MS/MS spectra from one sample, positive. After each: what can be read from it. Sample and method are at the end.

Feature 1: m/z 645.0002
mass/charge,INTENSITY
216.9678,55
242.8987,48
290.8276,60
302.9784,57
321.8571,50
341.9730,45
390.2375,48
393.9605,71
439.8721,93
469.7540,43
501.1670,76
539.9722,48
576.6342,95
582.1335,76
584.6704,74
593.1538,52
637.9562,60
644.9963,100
Likely inorganic or metal-containing ion. (p = 0.65). tR 70 s.

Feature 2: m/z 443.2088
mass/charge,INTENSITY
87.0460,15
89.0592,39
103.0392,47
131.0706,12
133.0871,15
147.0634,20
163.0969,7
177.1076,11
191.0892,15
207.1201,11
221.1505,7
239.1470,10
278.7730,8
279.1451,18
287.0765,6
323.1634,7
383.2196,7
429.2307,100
Fragments with one fitting formula: 131.0706 C6H11O3+, 103.0392 C4H7O3+, 89.0592 C4H9O2+. Commonly read as 89.0592 (polyethylene glycol unit), though other structures fit. tR 161 s.

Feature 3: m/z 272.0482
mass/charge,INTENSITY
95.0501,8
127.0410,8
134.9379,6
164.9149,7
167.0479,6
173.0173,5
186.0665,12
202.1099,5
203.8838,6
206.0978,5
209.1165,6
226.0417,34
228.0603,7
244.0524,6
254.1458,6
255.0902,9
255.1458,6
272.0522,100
Mass differences fit CO to 244.0524, CH2O2 to 226.0417. tR 136 s.

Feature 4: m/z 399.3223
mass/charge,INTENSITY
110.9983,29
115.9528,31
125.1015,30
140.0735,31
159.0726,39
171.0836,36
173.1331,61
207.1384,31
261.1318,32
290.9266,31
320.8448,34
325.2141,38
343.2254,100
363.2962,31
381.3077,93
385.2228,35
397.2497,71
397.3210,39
Unknown. tR 276 s.

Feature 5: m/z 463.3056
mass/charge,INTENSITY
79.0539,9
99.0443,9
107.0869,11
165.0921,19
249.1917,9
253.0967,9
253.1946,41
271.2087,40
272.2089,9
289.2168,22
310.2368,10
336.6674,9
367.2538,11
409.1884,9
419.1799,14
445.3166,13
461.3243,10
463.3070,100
Best ion formula, uncertain: C27H43O6+. tR 321 s.

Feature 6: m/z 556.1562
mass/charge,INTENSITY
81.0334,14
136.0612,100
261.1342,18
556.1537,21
Best ion formula, uncertain: C20H27N7O10P+. A better scan would help confirm this. (p = 0.72). tR 112 s.
Fragment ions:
- 81.0334 = C5H5O+
- 261.1342 = C13H17N4O2+
- 556.1537 = precursor
Chance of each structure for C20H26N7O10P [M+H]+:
- Cc1cn(C2CC(OP(=O)(O)OCC3OC(n4cnc5c(N)ncnc54)CC3O)C(CO)O2)c(=O)[nH]c1=O (24%)
- Cc1cn(C2CC(O)C(COP(=O)(O)OC3CC(n4cnc5c(N)ncnc54)OC3CO)O2)c(=O)[nH]c1=O (8%)
- Cc1cn(C2CC(O)C(COP(=O)(O)OCC3OC(n4cnc5c(N)ncnc54)CC3O)O2)c(=O)[nH]c1=O (3%)
- Cc1cn(C2CC(O)C(COP(=O)(O)OC3CC(n4cnc5cnc(N)nc54)OC3CO)O2)c(=O)[nH]c1=O (3%)
- not listed (62%)

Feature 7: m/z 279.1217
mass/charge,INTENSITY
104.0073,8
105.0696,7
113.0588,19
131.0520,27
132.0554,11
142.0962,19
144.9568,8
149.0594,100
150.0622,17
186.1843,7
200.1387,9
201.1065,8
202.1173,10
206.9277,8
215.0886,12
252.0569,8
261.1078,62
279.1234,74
The ion is C15H19O5+. A better scan would help confirm this. tR 218 s.

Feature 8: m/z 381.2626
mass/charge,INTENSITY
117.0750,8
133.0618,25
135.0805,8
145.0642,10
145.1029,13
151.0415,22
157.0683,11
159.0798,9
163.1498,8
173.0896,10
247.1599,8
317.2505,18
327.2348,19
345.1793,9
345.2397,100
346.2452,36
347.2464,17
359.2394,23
C22H37O5+; most likely C22H36O5 as [M+H]+. No structure assigned. tR 359 s.

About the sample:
Organism: Homo sapiens
Mass spectrometer: maXis
Preparation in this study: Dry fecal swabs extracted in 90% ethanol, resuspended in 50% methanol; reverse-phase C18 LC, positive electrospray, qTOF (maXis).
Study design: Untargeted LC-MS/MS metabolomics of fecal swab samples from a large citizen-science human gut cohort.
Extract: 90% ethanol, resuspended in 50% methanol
Clinical group: unhealthy (not otherwise specified)
Material: feces
Study: AmericanGut3K dataset
